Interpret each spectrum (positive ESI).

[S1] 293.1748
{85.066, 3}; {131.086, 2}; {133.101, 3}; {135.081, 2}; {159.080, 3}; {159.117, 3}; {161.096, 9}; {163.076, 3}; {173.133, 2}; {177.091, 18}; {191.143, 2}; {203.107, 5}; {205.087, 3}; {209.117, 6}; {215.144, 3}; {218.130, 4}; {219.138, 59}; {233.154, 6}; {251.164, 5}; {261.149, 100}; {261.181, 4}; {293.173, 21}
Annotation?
Losses from the precursor: CH4O to 261.149. Ion C17H25O4+, likely [M+H]+ of C17H24O4; structure open. Eluted at 10.4 min.

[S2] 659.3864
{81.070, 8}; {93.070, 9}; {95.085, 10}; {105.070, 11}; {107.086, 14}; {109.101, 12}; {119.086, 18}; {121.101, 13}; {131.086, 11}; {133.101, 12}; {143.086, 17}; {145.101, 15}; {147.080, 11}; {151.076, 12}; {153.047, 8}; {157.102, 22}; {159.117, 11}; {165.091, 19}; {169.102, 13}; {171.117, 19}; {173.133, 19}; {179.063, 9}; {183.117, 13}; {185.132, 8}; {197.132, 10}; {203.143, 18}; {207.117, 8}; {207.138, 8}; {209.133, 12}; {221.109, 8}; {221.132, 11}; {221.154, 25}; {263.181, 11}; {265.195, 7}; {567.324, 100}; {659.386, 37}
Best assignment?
By mass alone: 173.133 C13H17+, 171.117 C13H15+, 165.091 C10H13O2+, 157.102 C12H13+, 119.086 C9H11+. Ranked ion formulas (unconfirmed): C41H56O5P+, score 0.24; C31H55N4O11+, score 0.20. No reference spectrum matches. Eluted at 10.7 min.

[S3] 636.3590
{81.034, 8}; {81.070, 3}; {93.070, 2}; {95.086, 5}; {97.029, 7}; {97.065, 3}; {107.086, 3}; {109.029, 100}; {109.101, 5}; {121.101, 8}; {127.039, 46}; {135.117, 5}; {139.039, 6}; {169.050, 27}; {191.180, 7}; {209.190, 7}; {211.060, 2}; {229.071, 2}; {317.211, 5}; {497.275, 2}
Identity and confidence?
Ion C30H54NO13+, likely [M+NH4]+ of C30H50O13; structure open. Eluted at 10.4 min.

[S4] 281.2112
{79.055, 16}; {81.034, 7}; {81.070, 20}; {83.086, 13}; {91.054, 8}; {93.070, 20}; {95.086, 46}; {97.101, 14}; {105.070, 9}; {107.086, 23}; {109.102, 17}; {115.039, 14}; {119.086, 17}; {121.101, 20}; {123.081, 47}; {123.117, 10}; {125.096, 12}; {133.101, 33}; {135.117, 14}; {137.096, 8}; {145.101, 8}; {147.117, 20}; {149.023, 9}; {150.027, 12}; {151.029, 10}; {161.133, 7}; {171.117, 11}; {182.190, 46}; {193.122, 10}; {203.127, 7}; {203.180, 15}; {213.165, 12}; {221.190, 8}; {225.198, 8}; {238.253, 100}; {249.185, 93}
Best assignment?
Losses from the precursor: CH4O to 249.185. Ion formula C17H29O3+; adduct and structure open. Eluted at 10.5 min.

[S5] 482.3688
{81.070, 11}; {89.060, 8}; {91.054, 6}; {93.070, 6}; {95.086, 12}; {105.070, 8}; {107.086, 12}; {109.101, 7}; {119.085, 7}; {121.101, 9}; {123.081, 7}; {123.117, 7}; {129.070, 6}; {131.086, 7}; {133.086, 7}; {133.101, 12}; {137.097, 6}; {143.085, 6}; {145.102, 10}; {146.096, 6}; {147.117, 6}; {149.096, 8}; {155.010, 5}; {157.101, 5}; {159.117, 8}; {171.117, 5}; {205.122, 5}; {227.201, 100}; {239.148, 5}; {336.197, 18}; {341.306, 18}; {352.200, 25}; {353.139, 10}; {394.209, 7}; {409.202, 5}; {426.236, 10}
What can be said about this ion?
By mass alone: 145.102 C11H13+, 133.101 C10H13+, 107.086 C8H11+, 95.086 C7H11+, 81.070 C6H9+. Ranked ion formulas (unconfirmed): C24H52NO8+, score 0.54. If right, neutral C24H48O8, [M+NH4]+. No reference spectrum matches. Eluted at 10.5 min.

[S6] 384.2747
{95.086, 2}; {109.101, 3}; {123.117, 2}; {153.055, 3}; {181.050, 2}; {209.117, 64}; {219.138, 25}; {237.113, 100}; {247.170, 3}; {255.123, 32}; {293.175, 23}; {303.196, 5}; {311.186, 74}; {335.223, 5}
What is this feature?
Ion formula probably C21H38NO5+. Eluted at 10.6 min.

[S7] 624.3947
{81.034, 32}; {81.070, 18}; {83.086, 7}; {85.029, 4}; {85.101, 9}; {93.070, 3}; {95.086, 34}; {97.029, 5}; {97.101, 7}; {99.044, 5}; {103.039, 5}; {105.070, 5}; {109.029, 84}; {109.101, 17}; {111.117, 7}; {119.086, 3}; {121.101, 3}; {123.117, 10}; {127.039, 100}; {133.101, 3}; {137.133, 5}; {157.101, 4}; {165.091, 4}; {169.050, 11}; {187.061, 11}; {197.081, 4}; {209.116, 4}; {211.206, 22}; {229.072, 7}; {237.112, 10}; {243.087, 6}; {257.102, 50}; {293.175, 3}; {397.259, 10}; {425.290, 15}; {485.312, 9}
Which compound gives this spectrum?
[M+NH4]+ of C30H54O12; a weak lead is CCCCCCCCCCCCCCCC(=O)OC1C(O)C(COC(C)=O)OC(OCC(O)C(O)CO)C1OC(C)=O or something close to it. Likely class: Saccharolipids. Eluted at 10.7 min.
Candidates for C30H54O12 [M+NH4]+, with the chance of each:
- CCCCCCCCCCCCCCCC(=O)OC1C(O)C(COC(C)=O)OC(OCC(O)C(O)CO)C1OC(C)=O 0.09
- CCCCCCCCCCCCCCCC(=O)OC1C(OC(C)=O)C(CO)OC(OCC(O)C(O)CO)C1OC(C)=O (in silico) 0.03
- something else 0.88

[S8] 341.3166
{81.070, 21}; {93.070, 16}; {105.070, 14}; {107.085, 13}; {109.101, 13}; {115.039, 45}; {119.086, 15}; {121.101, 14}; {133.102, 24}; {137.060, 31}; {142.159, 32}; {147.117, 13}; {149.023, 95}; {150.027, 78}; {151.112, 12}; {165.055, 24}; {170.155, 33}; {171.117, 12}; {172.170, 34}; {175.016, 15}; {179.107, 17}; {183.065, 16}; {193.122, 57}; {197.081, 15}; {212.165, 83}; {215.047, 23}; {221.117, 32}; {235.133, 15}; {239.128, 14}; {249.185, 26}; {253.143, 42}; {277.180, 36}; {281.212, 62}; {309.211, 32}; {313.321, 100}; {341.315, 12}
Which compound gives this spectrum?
Losses from the precursor: CO to 313.321. Ion C20H41N2O2+, likely [M+H]+ of C20H40N2O2; structure open. Eluted at 10.5 min.

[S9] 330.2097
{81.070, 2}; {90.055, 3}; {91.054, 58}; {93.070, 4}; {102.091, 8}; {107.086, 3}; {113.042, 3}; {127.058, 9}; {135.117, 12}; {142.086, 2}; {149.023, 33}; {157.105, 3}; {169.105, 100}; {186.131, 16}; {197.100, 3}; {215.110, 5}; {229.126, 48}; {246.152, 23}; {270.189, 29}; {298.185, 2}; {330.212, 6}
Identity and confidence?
Losses from the precursor: C2H4O2 to 270.189. Ion C17H32NO3S+, likely [M+H]+ of C17H31NO3S; structure open. Eluted at 10.4 min.

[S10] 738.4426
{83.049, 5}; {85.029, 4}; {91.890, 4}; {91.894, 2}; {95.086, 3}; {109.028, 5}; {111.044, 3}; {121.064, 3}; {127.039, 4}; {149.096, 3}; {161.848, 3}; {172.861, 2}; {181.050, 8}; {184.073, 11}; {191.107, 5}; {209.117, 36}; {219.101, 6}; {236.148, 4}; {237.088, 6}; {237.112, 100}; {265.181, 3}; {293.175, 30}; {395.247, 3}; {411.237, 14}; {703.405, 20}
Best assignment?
Losses from the precursor: H2O + NH3 to 703.405. By mass alone: 109.028 C6H5O2+, 83.049 C5H7O+. Ranked ion formulas (unconfirmed): C39H64NO12+, score 0.69. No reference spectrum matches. Eluted at 10.6 min.

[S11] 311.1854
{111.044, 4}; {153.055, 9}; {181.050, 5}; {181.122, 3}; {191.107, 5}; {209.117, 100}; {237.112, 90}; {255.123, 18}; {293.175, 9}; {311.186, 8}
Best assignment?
Losses from the precursor: C4H8 to 255.123. Ion formula probably C17H27O5+. Eluted at 10.6 min.

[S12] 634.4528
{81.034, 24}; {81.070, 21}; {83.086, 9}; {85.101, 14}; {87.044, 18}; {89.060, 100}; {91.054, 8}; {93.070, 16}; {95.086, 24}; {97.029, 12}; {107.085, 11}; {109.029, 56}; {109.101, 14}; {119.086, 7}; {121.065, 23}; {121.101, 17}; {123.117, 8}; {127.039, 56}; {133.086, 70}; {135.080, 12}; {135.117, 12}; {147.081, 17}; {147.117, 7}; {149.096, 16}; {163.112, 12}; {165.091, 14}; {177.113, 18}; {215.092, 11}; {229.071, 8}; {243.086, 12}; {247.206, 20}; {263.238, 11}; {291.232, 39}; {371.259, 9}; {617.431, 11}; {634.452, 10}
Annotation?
Likely Nonoxynol-9, CCCCCCCCCc1ccc(OCCOCCOCCOCCOCCOCCOCCOCCOCCO)cc1 (C33H60O10, [M+NH4]+). Eluted at 10.5 min.
Candidates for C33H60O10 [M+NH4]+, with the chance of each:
- Nonoxynol-9, CCCCCCCCCc1ccc(OCCOCCOCCOCCOCCOCCOCCOCCOCCO)cc1 0.78
- CCCCCCCCCc1ccccc1OCCOCCOCCOCCOCCOCCOCCOCCOCCO 0.04
- CCC(C)CCC(CC)c1ccc(OCCOCCOCCOCCOCCOCCOCCOCCOCCO)cc1 0.03
- something else 0.15

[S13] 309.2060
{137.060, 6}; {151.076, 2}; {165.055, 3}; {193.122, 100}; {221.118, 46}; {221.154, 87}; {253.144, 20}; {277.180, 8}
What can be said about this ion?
Losses from the precursor: C4H8 to 253.144. Ion C18H29O4+, likely [M+H]+ of C18H28O4; structure open. Eluted at 10.4 min.

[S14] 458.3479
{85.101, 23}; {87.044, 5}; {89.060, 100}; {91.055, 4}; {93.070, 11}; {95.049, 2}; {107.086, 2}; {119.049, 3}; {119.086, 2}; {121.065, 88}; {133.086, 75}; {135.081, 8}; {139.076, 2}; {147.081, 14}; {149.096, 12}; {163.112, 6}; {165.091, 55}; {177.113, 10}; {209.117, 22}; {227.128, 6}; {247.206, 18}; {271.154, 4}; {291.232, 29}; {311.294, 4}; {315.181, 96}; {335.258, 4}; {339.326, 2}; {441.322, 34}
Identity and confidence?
Losses from the precursor: NH3 to 441.322. [M+NH4]+ of C25H44O6; a weak lead is CCCCCCCCCc1ccc(OCCOCCOCCOCCOCCO)cc1 or something close to it. Likely class: Benzene and substituted derivatives. Eluted at 10.6 min.
Candidates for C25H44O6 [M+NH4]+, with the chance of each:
- CCCCCCC(C)(C)c1ccc(OCCOCCOCCOCCOCCO)cc1 0.28
- CCCCCCCCCc1ccc(OCCOCCOCCOCCOCCO)cc1 0.14
- something else 0.58

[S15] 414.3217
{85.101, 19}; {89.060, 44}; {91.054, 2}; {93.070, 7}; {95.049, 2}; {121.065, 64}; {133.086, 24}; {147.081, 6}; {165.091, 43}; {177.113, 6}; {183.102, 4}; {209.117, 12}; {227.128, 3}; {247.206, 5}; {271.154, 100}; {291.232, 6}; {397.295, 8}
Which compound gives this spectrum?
Ion C23H44NO5+, likely [M+NH4]+ of C23H40O5; structure open. Eluted at 10.6 min.
Candidates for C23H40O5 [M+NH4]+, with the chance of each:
- CCCCCCC(C)(C)c1ccc(OCCOCCOCCOCCO)cc1 0.30
- something else 0.70

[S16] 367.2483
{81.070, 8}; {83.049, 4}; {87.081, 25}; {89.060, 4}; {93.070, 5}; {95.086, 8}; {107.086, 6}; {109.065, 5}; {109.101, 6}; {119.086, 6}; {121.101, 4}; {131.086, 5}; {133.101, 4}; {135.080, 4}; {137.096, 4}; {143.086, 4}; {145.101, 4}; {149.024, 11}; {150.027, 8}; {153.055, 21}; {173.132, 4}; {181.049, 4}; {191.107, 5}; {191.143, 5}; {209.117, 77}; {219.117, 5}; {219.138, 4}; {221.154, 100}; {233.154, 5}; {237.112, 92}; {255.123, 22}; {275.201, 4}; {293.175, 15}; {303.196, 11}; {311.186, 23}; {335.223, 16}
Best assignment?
Losses from the precursor: CH4O to 335.223, C4H8 to 311.186. Ion C21H35O5+, likely [M+H]+ of C21H34O5; structure open. Eluted at 10.6 min.

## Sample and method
Source given for the study: Ocean Environmental Samples
Acquired on: Q Exactive
Method: Q Exactive LC-MS
Data set: 220420 PlumesBlooms EnvMetabOrbi
Accession: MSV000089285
